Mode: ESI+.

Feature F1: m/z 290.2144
81.070	241	C6H9+
83.086	272	C6H11+
97.101	214	C7H13+
107.086	241	C8H11+
121.101	204	C9H13+
163.148	999	C12H19+
171.120	601	C10H19S+
181.159	654	C12H21O+
213.185	408	C13H25O2+ (loss of C2H7NS)
273.188	666	C15H29O2S+ (loss of NH3)
Result: Best ion formula, uncertain: C15H32NO2S+. Confidence 0.69. RT 4.6 min.

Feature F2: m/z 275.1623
81.070	68	C6H9+
91.054	53	C7H7+
95.086	51	C7H11+
116.071	55
119.086	27	C9H11+
161.133	48	C12H17+
207.138	42	C13H19O2+ (loss of C4H4O)
243.117	188
243.139	25	C16H19O2+ (loss of CH4O)
275.162	999	precursor
Result: Composition C17H23O3+; not identified further. A better scan would help confirm this. Confidence 0.92. RT 4.9 min.
Structure candidates, most likely first: Guignardone H, C=C(C)C1CCC2(C)OC3=C(CC12)C(=O)C(OC)CC3O as [M+H-H2O]+ (11%) | COC(=O)C1C(=O)C(CCc2ccccc2)CC1(C)C as [M+H]+ (3%) | something else (86%)

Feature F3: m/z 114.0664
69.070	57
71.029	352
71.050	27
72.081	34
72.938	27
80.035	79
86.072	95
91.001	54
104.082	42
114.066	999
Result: Best ion formula, uncertain: C4H8N3O+. RT 5.0 min.

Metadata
Sample origin: Homo sapiens
Mass spectrometer: Q Exactive
Study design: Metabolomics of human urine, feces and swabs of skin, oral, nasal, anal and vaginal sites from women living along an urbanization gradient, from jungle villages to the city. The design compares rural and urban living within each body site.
Run details: material: urine; extract: methanol; clinical group: healthy; method: C18 positive ESI, Q Exactive
Study: Amerindians UrbanizationGradient
